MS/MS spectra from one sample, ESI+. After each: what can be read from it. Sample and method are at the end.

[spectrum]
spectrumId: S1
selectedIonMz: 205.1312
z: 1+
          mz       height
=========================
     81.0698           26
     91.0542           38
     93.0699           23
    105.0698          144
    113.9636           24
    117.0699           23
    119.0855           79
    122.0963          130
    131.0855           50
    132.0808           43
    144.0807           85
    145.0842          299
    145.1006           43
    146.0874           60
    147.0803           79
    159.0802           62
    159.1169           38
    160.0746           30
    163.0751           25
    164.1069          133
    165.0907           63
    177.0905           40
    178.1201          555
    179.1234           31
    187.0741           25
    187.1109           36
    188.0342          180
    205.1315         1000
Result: Tentative composition C10H18N2NaO+. A better scan would help confirm this. Estimated probability 0.83. RT 3.6 min.
Peak assignments: 205.1315 C10H18N2NaO+ (precursor) | 178.1201 C9H17NNaO+ (HCN lost) | 164.1069 C10H14NO+ (H4NNa lost) | 132.0808 C9H10N+ (CH8NNaO lost) | 131.0855 C10H11+ (H7N2NaO lost) | 122.0963 C8H12N+ (C2H6NNaO lost) | 119.0855 C9H11+ (CH7N2NaO lost) | 117.0699 C9H9+ (CH9N2NaO lost) | 105.0698 C8H9+ (C2H9N2NaO lost) | 93.0699 C7H9+ (C3H9N2NaO lost) | 91.0542 C7H7+ (C3H11N2NaO lost) | 81.0698 C6H9+ (C4H9N2NaO lost)

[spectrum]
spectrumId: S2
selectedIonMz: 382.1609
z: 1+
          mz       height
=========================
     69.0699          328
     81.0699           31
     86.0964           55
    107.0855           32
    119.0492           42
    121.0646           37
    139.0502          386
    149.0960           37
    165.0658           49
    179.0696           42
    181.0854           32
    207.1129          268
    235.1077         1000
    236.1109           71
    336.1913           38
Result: Tentative composition C17H24N3O7+. Estimated probability 0.69. RT 3.6 min.
Peak assignments: 235.1077 C12H15N2O3+ (C5H9NO4 lost) | 207.1129 C11H15N2O2+ (C6H9NO5 lost) | 179.0696 C10H11O3+ | 165.0658 C8H9N2O2+ | 139.0502 C6H7N2O2+ | 119.0492 C8H7O+ | 86.0964 C5H12N+ | 69.0699 C5H9+

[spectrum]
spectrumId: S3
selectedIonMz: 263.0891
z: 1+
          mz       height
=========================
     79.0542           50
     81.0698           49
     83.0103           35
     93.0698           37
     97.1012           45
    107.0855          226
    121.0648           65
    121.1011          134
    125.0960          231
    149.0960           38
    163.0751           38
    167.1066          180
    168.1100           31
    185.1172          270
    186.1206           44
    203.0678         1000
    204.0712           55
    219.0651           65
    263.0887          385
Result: Tentative composition C12H16NaO5+. This ion alone may not settle the call. Estimated probability 0.69. RT 3.6 min.
Peak assignments: 263.0887 C12H16NaO5+ (precursor) | 203.0678 C10H12NaO3+ (C2H4O2 lost) | 167.1066 C10H15O2+ (C2HNaO3 lost) | 125.0960 C8H13O+ (C4H3NaO4 lost) | 121.1011 C9H13+ (C3H3NaO5 lost) | 121.0648 C8H9O+ (C4H7NaO4 lost) | 107.0855 C8H11+ (C4H5NaO5 lost) | 97.1012 C7H13+ (C5H3NaO5 lost) | 81.0698 C6H9+ (C6H7NaO5 lost) | 79.0542 C6H7+ (C6H9NaO5 lost)

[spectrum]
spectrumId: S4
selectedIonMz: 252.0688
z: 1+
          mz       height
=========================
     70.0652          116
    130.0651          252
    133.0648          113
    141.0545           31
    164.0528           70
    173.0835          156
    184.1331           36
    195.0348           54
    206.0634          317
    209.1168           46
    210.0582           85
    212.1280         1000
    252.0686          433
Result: Ion C12H14NO3S+, likely [M+H]+ of C12H13NO3S; structure open. RT 3.6 min.

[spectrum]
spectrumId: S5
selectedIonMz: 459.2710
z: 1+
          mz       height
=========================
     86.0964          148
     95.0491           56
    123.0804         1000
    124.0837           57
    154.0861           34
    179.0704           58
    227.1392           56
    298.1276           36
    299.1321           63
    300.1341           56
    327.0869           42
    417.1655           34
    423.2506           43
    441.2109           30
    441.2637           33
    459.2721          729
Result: Fragments with one fitting formula: 123.0804 C8H11O+, 95.0491 C6H7O+, 86.0964 C5H12N+. No confident formula. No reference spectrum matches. RT 3.6 min.

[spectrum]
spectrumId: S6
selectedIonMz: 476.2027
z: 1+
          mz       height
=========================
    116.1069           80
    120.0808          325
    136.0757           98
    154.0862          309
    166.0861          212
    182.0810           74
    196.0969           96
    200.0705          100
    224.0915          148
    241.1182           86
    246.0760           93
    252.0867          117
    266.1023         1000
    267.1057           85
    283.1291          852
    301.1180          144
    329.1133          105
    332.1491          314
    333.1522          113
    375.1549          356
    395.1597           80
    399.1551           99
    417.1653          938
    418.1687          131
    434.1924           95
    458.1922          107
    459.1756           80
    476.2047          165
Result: Tentative composition C23H30N3O8+. Estimated probability 0.77. RT 3.6 min.
Peak assignments: 476.2047 C23H30N3O8+ (precursor) | 459.1756 C23H27N2O8+ (NH3 lost) | 458.1922 C23H28N3O7+ (H2O lost) | 434.1924 C21H28N3O7+ (C2H2O lost) | 417.1653 C21H25N2O7+ (C2H5NO lost) | 399.1551 C21H23N2O6+ (C2H7NO2 lost) | 395.1597 C22H23N2O5+ (CH7NO3 lost) | 375.1549 C19H23N2O6+ (C4H7NO2 lost) | 332.1491 C18H22NO5+ (C5H8N2O3 lost) | 329.1133 C17H17N2O5+ (C6H13NO3 lost) | 301.1180 C16H17N2O4+ (C7H13NO4 lost) | 283.1291 C13H19N2O5+ (C10H11NO3 lost) | 266.1023 C13H16NO5+ | 252.0867 C12H14NO5+ | 246.0760 C13H12NO4+ | 241.1182 C11H17N2O4+ | 224.0915 C11H14NO4+ | 200.0705 C12H10NO2+ | 196.0969 C10H14NO3+ | 182.0810 C9H12NO3+ | 166.0861 C9H12NO2+ | 154.0862 C8H12NO2+ | 136.0757 C8H10NO+ | 120.0808 C8H10N+ | 116.1069 C6H14NO+

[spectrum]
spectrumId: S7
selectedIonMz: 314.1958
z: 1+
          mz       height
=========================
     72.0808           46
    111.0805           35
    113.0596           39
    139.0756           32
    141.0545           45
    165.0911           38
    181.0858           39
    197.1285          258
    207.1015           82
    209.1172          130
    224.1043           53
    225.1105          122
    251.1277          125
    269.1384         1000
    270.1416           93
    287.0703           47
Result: Ion C16H28NO5+, likely [M+NH4]+ of C16H24O5; structure open. Estimated probability 0.81. RT 3.6 min.
Peak assignments: 269.1384 C14H21O5+ (C2H7N lost) | 251.1277 C14H19O4+ (C2H9NO lost) | 209.1172 C12H17O3+ (C4H11NO2 lost) | 141.0545 C7H9O3+ (C9H19NO2 lost)

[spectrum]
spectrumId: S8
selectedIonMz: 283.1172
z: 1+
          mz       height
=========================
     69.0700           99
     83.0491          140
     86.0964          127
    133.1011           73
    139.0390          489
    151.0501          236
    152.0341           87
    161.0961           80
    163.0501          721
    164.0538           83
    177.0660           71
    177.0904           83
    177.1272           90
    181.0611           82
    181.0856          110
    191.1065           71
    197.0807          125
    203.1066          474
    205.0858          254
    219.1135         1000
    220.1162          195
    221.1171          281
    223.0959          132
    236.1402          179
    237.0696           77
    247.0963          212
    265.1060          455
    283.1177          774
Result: Neutral losses: H2O to 265.1060, 2 H2O to 247.0963, C2H4O2 to 223.0959. Fragments with one fitting formula: 139.0390 C7H7O3+, 133.1011 C10H13+, 86.0964 C5H12N+, 83.0491 C5H7O+, 69.0700 C5H9+. No confident formula. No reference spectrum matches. RT 3.6 min.

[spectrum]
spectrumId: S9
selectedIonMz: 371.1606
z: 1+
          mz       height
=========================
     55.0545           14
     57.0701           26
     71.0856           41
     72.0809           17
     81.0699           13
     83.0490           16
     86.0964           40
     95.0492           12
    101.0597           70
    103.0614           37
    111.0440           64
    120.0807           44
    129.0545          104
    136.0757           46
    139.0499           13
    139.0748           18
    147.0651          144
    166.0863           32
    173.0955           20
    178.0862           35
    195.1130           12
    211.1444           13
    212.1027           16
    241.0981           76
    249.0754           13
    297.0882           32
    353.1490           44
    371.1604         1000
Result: Reads as magnesium adduct ion (MgC16H29NO5S+). Estimated probability 0.51. RT 3.6 min.

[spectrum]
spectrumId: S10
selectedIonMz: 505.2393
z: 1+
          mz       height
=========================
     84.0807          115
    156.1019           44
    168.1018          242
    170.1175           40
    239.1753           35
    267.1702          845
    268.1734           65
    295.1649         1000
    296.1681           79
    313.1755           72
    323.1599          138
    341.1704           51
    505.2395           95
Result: Tentative formulas, best first: C22H37N2O11+ (91% of fragment height); C23H41N2O6S2+ (98% of fragment height). The first would be C22H36N2O11 as [M+H]+. If C22H37N2O11+: fragment formulas: 341.1704 C16H25N2O6+, 323.1599 C16H23N2O5+, 313.1755 C15H25N2O5+, 295.1649 C15H23N2O4+, 267.1702 C14H23N2O3+, 168.1018 C9H14NO2+, 156.1019 C8H14NO2+, 84.0807 C5H10N+. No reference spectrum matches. RT 3.7 min.

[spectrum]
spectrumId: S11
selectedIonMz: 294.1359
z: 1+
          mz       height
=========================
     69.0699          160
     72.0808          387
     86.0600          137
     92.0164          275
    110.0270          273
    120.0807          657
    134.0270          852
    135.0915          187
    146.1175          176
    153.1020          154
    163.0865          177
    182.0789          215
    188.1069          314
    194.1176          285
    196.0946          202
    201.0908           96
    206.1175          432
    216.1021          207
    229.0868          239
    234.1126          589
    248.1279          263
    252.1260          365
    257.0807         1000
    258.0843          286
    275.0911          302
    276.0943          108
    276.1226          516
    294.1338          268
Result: Neutral losses: C2H2O to 252.1260. Fragments with one fitting formula: 153.1020 C8H13N2O+, 146.1175 C7H16NO2+, 135.0915 C8H11N2+, 120.0807 C8H10N+, 86.0600 C4H8NO+, 72.0808 C4H10N+, 69.0699 C5H9+. No confident formula. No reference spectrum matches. RT 3.7 min.

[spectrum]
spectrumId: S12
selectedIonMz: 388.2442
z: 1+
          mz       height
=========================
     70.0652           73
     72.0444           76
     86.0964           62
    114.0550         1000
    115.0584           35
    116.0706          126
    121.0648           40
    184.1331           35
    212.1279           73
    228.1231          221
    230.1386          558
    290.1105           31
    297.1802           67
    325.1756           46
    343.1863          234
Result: Ion C18H34N3O6+, likely [M+NH4]+ of C18H30N2O6; structure open. A better scan would help confirm this. Estimated probability 0.71. RT 3.7 min.
Peak assignments: 343.1863 C16H27N2O6+ (C2H7N lost) | 325.1756 C16H25N2O5+ (C2H9NO lost) | 297.1802 C15H25N2O4+ (C3H9NO2 lost) | 230.1386 C11H20NO4+ (C7H14N2O2 lost) | 228.1231 C11H18NO4+ (C7H16N2O2 lost) | 212.1279 C11H18NO3+ (C7H16N2O3 lost) | 121.0648 C8H9O+ | 116.0706 C5H10NO2+ | 114.0550 C5H8NO2+ | 86.0964 C5H12N+ | 72.0444 C3H6NO+ | 70.0652 C4H8N+

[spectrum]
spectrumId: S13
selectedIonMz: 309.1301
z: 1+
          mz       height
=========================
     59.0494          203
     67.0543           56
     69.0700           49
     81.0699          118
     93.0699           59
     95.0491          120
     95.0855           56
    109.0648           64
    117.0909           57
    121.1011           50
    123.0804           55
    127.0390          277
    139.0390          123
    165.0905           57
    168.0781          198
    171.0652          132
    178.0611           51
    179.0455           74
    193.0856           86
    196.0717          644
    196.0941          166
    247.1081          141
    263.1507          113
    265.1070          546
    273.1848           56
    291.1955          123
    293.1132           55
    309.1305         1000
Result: Tentative composition C14H22NaO6+. The call may need more than this one scan. RT 3.7 min.

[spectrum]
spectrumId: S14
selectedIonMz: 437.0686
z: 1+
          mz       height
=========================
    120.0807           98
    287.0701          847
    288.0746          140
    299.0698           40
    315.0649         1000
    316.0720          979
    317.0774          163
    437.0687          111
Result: Fragments with one fitting formula: 120.0807 C8H10N+. Tentative formulas, best first: C15H21N2O9S2+ (98% of fragment height). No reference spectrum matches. RT 3.7 min.

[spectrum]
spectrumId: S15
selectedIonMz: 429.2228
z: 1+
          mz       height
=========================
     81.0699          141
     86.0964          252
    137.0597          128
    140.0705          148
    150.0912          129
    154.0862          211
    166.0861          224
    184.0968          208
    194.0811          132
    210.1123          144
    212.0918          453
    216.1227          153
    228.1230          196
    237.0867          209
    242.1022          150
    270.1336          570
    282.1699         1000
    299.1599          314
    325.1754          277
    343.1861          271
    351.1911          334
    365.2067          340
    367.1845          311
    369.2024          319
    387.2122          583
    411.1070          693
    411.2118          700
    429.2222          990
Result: Tentative composition C20H33N2O8+. Estimated probability 0.78. RT 3.7 min.
Peak assignments: 429.2222 C20H33N2O8+ (precursor) | 411.2118 C20H31N2O7+ (H2O lost) | 387.2122 C18H31N2O7+ (C2H2O lost) | 369.2024 C18H29N2O6+ (C2H4O2 lost) | 365.2067 C19H29N2O5+ (CH2O2 + H2O lost) | 351.1911 C18H27N2O5+ (C2H6O3 lost) | 343.1861 C16H27N2O6+ (C4H6O2 lost) | 325.1754 C16H25N2O5+ (C4H8O3 lost) | 299.1599 C14H23N2O5+ (C6H10O3 lost) | 282.1699 C15H24NO4+ (C5H9NO4 lost) | 270.1336 C13H20NO5+ (C7H13NO3 lost) | 242.1022 C11H16NO5+ (C9H17NO3 lost) | 237.0867 C11H13N2O4+ (C9H20O4 lost) | 228.1230 C11H18NO4+ | 216.1227 C10H18NO4+ | 212.0918 C10H14NO4+ | 210.1123 C11H16NO3+ | 194.0811 C10H12NO3+ | 184.0968 C9H14NO3+ | 166.0861 C9H12NO2+ | 154.0862 C8H12NO2+ | 150.0912 C9H12NO+ | 140.0705 C7H10NO2+ | 137.0597 C8H9O2+ | 86.0964 C5H12N+ | 81.0699 C6H9+

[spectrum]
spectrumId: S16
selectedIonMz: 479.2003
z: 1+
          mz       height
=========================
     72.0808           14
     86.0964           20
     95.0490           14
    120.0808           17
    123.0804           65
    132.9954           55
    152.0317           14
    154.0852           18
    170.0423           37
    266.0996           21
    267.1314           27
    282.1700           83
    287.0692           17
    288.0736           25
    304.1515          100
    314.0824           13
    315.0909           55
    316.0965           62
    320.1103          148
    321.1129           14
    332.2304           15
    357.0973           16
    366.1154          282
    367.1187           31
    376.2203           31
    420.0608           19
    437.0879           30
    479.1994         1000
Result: Ion C21H32N2NaO9+, likely [M+Na]+ of C21H32N2O9; structure open. This ion alone may not settle the call. Estimated probability 0.84. RT 3.7 min.
Peak assignments: 479.1994 C21H32N2NaO9+ (precursor) | 366.1154 C15H21NNaO8+ (C6H11NO lost) | 320.1103 C14H19NNaO6+ (C7H13NO3 lost) | 304.1515 C15H23NNaO4+ (C6H9NO5 lost) | 282.1700 C15H24NO4+ (C6H8NNaO5 lost) | 267.1314 C11H20N2NaO4+ | 266.0996 C11H17NNaO5+ | 170.0423 C5H9NNaO4+ | 152.0317 C5H7NNaO3+ | 123.0804 C8H11O+ | 120.0808 C8H10N+ | 95.0490 C6H7O+ | 86.0964 C5H12N+ | 72.0808 C4H10N+

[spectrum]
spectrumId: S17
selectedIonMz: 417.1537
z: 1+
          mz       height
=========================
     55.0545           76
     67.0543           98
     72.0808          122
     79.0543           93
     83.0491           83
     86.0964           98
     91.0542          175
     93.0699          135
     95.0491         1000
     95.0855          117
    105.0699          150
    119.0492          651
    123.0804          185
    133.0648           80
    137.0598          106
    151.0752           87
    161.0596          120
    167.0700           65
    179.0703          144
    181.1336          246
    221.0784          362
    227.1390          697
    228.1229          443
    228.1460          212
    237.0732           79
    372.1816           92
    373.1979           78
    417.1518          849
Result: The ion is C22H25O8+. A better scan would help confirm this. Estimated probability 0.96. RT 3.7 min.
Peak assignments: 417.1518 C22H25O8+ (precursor) | 179.0703 C10H11O3+ | 167.0700 C9H11O3+ | 161.0596 C10H9O2+ | 151.0752 C9H11O2+ | 137.0598 C8H9O2+ | 133.0648 C9H9O+ | 123.0804 C8H11O+ | 119.0492 C8H7O+ | 105.0699 C8H9+ | 95.0855 C7H11+ | 95.0491 C6H7O+ | 93.0699 C7H9+ | 91.0542 C7H7+ | 83.0491 C5H7O+ | 79.0543 C6H7+ | 67.0543 C5H7+ | 55.0545 C4H7+
Possible structures for C22H26O9 [M+H-H2O]+ (probability): 0.30 Ciwujiatone, COc1cc(C(=O)C2COC(c3cc(OC)c(O)c(OC)c3)C2CO)cc(OC)c1O | 0.70 none of these

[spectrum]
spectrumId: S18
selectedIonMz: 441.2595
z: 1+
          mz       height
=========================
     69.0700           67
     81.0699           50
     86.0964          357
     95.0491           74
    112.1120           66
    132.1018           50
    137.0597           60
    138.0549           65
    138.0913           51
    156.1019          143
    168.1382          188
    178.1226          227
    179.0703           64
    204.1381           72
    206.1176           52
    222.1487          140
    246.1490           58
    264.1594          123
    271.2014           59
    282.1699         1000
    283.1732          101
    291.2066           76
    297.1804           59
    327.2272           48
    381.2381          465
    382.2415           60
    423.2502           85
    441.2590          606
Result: Neutral losses: C2H4O2 to 381.2381. Tentative formulas, best first: C22H37N2O7+ (92% of fragment height). The first would be C22H36N2O7 as [M+H]+. If C22H37N2O7+: peaks explained: 423.2502 C22H35N2O6+, 381.2381 C20H33N2O5+, 327.2272 C17H31N2O4+, 297.1804 C15H25N2O4+, 291.2066 C17H27N2O2+, 282.1699 C15H24NO4+, 271.2014 C14H27N2O3+, 264.1594 C15H22NO3+, 246.1490 C15H20NO2+, 222.1487 C13H20NO2+, 206.1176 C12H16NO2+, 204.1381 C13H18NO+, 179.0703 C10H11O3+, 178.1226 C11H16NO+, 168.1382 C10H18NO+, 156.1019 C8H14NO2+, 138.0913 C8H12NO+, 138.0549 C7H8NO2+, 137.0597 C8H9O2+, 132.1018 C6H14NO2+, 112.1120 C7H14N+, 95.0491 C6H7O+, 86.0964 C5H12N+, 81.0699 C6H9+, 69.0700 C5H9+. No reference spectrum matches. RT 3.7 min.

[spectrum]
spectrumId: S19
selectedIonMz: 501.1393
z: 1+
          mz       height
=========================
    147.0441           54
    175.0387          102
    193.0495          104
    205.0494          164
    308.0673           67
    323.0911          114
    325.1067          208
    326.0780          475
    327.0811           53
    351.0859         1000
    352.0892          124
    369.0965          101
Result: Ion C25H25O11+, likely [M+H]+ of C25H24O11; structure open. Estimated probability 0.75. RT 3.7 min.
Peak assignments: 369.0965 C20H17O7+ (C5H8O4 lost) | 351.0859 C20H15O6+ (C5H10O5 lost) | 326.0780 C18H14O6+• | 325.1067 C19H17O5+ (C6H8O6 lost) | 323.0911 C19H15O5+ (C6H10O6 lost) | 205.0494 C11H9O4+ | 193.0495 C10H9O4+ | 175.0387 C10H7O3+ | 147.0441 C9H7O2+

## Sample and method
Organism or sample type: Alternaria
Instrument: Q Exactive
Study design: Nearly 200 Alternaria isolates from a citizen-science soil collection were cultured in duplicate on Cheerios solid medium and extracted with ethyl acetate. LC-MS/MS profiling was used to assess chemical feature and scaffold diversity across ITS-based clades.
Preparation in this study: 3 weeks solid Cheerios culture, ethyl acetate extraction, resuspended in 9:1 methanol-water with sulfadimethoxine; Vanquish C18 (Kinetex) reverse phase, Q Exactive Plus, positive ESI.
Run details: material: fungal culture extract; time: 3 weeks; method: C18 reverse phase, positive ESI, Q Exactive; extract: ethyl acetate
Title: Chemical and Genetic Fungal Diversity
Tags: LCMS, ALTERNARIA
Accession: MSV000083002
